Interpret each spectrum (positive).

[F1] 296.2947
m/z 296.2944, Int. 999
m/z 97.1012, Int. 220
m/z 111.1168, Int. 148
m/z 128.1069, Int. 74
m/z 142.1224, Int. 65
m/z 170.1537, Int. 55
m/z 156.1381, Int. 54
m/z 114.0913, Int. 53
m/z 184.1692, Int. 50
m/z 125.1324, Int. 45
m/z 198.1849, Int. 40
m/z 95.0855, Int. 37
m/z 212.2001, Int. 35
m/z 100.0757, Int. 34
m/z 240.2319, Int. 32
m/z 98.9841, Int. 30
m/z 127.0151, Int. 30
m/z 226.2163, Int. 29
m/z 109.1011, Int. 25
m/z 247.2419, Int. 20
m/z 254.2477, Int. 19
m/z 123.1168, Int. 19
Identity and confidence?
Ion C19H38NO+, likely [M+H]+ of C19H37NO; structure open. Retention time: 19.5 min.
Peak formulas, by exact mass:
95.0855: C7H11+
97.1012: C7H13+
100.0757: C5H10NO+
109.1011: C8H13+
111.1168: C8H15+
114.0913: C6H12NO+
123.1168: C9H15+
125.1324: C9H17+
128.1069: C7H14NO+
142.1224: C8H16NO+
156.1381: C9H18NO+
170.1537: C10H20NO+
184.1692: C11H22NO+
198.1849: C12H24NO+ (loss of C7H14)
212.2001: C13H26NO+ (loss of C6H12)
226.2163: C14H28NO+ (loss of C5H10)
240.2319: C15H30NO+ (loss of C4H8)
247.2419: C18H31+ (loss of CH7NO)
254.2477: C16H32NO+ (loss of C3H6)
296.2944: precursor

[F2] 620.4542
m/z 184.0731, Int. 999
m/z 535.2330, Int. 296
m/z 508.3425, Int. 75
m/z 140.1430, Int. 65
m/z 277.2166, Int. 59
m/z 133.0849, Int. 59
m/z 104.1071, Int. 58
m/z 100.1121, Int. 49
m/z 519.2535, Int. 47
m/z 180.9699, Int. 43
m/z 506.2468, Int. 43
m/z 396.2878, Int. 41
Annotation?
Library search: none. Formula: undetermined. Fragments with one fitting formula: 140.1430 C9H18N+, 104.1071 C5H14NO+. Retention time: 19.5 min.

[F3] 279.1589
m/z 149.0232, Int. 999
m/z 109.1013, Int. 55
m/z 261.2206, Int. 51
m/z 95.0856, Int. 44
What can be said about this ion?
Ion C16H23O4+, likely [M+H]+ of C16H22O4; structure open. Likely class: Benzene and substituted derivatives. Retention time: 19.6 min.
Chance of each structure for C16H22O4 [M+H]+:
Dibutyl phthalate, CCCCOC(=O)c1ccccc1C(=O)OCCCC 0.30
Diisobutyl phthalate, CC(C)COC(=O)c1ccccc1C(=O)OCC(C)C 0.07
MEHP, CCCCC(CC)COC(=O)c1ccccc1C(=O)O 0.05
other 0.58
Peak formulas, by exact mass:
95.0856: C7H11+
109.1013: C8H13+
149.0232: C8H5O3+

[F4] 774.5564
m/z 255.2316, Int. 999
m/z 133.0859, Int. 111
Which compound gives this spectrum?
Tentatively CCCCCCCCCCCCCC(=O)OCCOCCOCCOCCOCCOCCOCCOCCOCCOCCOCCOCCO or a related isomer (C38H76O14, [M+NH4]+). Retention time: 19.6 min.
Chance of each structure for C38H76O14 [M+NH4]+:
CCCCCCCCCCCCCC(=O)OCCOCCOCCOCCOCCOCCOCCOCCOCCOCCOCCOCCO 0.51
other 0.49
Peak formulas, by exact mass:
133.0859: C6H13O3+
255.2316: C16H31O2+

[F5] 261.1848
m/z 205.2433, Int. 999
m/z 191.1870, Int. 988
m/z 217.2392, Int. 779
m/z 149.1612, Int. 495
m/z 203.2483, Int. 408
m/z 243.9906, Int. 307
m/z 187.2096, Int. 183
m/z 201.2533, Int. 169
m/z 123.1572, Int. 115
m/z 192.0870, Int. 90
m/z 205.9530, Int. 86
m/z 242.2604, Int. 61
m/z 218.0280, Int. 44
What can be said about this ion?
Composition C17H25O2+; not identified further. This scan alone may not settle the call. Some main peaks are unassigned, so the spectrum may be mixed. Retention time: 19.6 min.

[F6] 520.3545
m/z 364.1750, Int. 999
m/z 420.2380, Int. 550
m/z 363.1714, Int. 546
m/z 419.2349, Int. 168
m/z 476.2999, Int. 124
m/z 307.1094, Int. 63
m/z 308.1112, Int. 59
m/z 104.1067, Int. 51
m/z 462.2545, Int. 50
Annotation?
Tentative composition C30H51NO4P+. This scan alone may not settle the call. Some main peaks are unassigned, so the spectrum may be mixed. Retention time: 19.7 min.

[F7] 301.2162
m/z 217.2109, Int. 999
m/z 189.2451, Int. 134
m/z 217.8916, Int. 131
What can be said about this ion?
Composition C20H29O2+; not identified further. This scan alone may not settle the call. Some main peaks are unassigned, so the spectrum may be mixed. Retention time: 19.7 min.

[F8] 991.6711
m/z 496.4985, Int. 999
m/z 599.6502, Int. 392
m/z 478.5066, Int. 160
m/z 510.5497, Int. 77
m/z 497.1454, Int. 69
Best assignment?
Composition C48H101N2O14P2+; not identified further. This scan alone may not settle the call. Retention time: 19.8 min.
Peak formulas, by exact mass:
599.6502: C43H83+

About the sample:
Species: Homo sapiens
Instrument: LTQ Orbitrap Velos
Preparation in this study: MPLEx chloroform/methanol extraction of cell monolayers; lipid (organic) phase analysed by LC-MS/MS on an LTQ Orbitrap Velos, positive mode, HSS T3 column.
Study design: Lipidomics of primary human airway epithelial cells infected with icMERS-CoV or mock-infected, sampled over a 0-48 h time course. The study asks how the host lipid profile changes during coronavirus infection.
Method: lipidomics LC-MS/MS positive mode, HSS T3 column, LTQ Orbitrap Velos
Treatment: mock infection
Material: primary human airway epithelial cells
Time: 24 h
Title: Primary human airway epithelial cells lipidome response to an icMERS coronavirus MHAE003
